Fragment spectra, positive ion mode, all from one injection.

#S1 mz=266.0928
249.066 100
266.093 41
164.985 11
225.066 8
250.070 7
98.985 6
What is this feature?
Unknown. RT = 53.4 min

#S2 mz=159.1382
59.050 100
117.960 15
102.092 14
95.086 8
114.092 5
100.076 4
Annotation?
Small ions: 114.092 C6H12NO+, 102.092 C5H12NO+. RT = 50.6 min

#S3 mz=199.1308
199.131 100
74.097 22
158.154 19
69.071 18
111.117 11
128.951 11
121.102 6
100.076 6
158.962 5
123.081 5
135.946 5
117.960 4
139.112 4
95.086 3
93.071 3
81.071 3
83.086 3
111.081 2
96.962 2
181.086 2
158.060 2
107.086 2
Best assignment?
Small ions: 123.081 C8H11O+. RT = 55.0 min

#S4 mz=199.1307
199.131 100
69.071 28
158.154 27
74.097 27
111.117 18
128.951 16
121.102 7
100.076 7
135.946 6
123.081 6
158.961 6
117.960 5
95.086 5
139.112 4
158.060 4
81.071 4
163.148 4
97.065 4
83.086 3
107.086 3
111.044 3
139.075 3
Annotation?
Small ions: 123.081 C8H11O+. RT = 53.3 min

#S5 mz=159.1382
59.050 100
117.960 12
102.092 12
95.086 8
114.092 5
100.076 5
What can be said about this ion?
Small ions: 114.092 C6H12NO+, 102.092 C5H12NO+. RT = 52.6 min

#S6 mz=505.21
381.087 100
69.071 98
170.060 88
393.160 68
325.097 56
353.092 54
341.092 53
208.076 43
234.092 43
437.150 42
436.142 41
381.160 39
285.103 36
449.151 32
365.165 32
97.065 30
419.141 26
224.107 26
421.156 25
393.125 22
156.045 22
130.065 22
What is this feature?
Small ions: 130.065 C9H8N+. RT = 53.1 min

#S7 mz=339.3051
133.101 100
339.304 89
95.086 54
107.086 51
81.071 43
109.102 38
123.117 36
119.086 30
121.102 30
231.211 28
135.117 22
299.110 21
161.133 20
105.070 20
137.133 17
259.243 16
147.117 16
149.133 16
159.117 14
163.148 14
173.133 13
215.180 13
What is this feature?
Small ions: 135.117 C10H15+, 133.101 C10H13+, 123.117 C9H15+, 121.102 C9H13+, 119.086 C9H11+, 109.102 C8H13+, 107.086 C8H11+, 95.086 C7H11+. RT = 52.5 min

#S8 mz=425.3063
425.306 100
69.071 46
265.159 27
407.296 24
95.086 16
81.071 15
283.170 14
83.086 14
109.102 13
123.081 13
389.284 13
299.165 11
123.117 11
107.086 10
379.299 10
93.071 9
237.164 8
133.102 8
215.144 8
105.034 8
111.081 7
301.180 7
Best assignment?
Small ions: 133.102 C10H13+, 123.117 C9H15+, 123.081 C8H11O+, 111.081 C7H11O+, 109.102 C8H13+, 107.086 C8H11+. RT = 50.2 min

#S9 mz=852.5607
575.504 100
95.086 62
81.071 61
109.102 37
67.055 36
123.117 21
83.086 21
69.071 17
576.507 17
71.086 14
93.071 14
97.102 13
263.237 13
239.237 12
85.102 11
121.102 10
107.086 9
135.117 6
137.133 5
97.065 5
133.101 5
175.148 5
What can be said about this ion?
Small ions: 137.133 C10H17+, 135.117 C10H15+, 123.117 C9H15+, 121.102 C9H13+, 109.102 C8H13+, 107.086 C8H11+, 97.102 C7H13+, 97.065 C6H9O+. RT = 51.8 min

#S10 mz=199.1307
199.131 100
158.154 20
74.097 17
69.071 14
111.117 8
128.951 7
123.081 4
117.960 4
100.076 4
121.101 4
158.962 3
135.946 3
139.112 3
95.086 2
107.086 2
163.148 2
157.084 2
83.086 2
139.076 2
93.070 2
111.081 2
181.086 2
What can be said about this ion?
Small ions: 139.076 C8H11O2+, 123.081 C8H11O+. RT = 55.7 min

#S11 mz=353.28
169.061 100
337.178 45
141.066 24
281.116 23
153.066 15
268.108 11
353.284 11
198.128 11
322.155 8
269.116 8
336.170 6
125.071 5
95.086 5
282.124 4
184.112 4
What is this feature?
Small ions: 169.061 C7H9N2O3+, 153.066 C7H9N2O2+, 141.066 C6H9N2O2+. RT = 55.5 min

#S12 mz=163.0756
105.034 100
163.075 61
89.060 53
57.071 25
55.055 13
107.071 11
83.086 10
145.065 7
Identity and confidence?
Small ions: 89.060 C4H9O2+. RT = 50.3 min

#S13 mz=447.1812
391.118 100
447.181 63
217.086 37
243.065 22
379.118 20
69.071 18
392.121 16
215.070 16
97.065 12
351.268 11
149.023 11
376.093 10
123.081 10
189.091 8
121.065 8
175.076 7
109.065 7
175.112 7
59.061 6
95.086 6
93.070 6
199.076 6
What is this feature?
Small ions: 123.081 C8H11O+, 121.065 C8H9O+, 109.065 C7H9O+, 97.065 C6H9O+, 95.086 C7H11+, 93.070 C7H9+. RT = 51.7 min

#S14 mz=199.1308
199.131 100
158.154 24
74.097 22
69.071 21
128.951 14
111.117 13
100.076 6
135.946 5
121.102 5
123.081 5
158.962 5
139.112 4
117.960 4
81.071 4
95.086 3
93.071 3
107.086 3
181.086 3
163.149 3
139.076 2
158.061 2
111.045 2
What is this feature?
Small ions: 139.076 C8H11O2+, 123.081 C8H11O+. RT = 54.3 min

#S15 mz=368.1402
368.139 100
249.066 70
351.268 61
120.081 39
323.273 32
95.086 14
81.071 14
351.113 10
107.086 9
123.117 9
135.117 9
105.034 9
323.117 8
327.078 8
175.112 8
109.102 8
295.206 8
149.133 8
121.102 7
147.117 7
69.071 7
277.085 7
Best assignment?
Small ions: 149.133 C11H17+, 135.117 C10H15+, 123.117 C9H15+, 121.102 C9H13+, 120.081 C8H10N+, 109.102 C8H13+, 107.086 C8H11+, 95.086 C7H11+. RT = 52.7 min

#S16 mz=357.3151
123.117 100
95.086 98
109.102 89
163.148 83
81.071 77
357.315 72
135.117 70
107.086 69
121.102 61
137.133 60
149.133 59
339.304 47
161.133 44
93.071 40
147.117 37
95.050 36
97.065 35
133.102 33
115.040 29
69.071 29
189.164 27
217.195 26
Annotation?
Small ions: 163.148 C12H19+, 137.133 C10H17+, 135.117 C10H15+, 123.117 C9H15+, 121.102 C9H13+, 109.102 C8H13+, 107.086 C8H11+, 95.086 C7H11+. RT = 55.5 min

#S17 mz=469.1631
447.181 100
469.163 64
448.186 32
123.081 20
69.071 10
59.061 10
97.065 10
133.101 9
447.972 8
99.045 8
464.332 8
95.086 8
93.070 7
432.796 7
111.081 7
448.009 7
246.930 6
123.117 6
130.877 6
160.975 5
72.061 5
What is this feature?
Small ions: 133.101 C10H13+, 123.117 C9H15+, 123.081 C8H11O+, 111.081 C7H11O+, 97.065 C6H9O+, 95.086 C7H11+, 93.070 C7H9+. RT = 52.7 min

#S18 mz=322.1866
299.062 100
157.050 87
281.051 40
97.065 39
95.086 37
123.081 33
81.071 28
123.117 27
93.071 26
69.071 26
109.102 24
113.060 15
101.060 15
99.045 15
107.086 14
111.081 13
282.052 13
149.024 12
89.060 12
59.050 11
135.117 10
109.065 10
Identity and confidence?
Small ions: 123.117 C9H15+, 113.060 C6H9O2+, 109.102 C8H13+, 107.086 C8H11+, 101.060 C5H9O2+, 99.045 C5H7O2+, 97.065 C6H9O+, 95.086 C7H11+. RT = 53.6 min

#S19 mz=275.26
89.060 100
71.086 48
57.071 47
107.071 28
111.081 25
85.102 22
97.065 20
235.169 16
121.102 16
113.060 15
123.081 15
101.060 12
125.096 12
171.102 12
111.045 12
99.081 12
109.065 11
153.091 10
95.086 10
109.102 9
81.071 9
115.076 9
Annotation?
Small ions: 107.071 C4H11O3+, 89.060 C4H9O2+, 85.102 C6H13+. RT = 51.6 min

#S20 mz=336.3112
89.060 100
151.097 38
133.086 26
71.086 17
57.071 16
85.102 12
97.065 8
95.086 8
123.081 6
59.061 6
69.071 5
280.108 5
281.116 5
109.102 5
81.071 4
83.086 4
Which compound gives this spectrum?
Small ions: 151.097 C6H15O4+, 133.086 C6H13O3+, 123.081 C8H11O+, 97.065 C6H9O+, 95.086 C7H11+, 89.060 C4H9O2+, 85.102 C6H13+. RT = 51.2 min

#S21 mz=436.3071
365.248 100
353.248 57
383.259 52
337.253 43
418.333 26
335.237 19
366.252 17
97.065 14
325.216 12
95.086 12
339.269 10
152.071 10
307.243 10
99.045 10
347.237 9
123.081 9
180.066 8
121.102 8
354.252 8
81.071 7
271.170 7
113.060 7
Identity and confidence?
Small ions: 152.071 C8H10NO2+, 123.081 C8H11O+, 121.102 C9H13+, 113.060 C6H9O2+, 99.045 C5H7O2+, 97.065 C6H9O+. RT = 50.2 min

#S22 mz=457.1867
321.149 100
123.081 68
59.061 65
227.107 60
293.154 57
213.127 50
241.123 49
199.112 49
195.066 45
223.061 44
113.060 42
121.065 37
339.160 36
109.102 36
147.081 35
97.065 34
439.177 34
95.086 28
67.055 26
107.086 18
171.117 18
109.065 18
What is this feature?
Small ions: 171.117 C13H15+, 123.081 C8H11O+, 121.065 C8H9O+, 113.060 C6H9O2+, 109.102 C8H13+, 107.086 C8H11+, 97.065 C6H9O+, 95.086 C7H11+. RT = 56.2 min

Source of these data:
Sample origin: Aspergillus terreus
MS platform: Q Exactive
Study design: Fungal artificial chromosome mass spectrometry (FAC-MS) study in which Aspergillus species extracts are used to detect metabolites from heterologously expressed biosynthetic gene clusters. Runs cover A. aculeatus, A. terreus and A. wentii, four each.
Dataset: FAC-MS A terreus
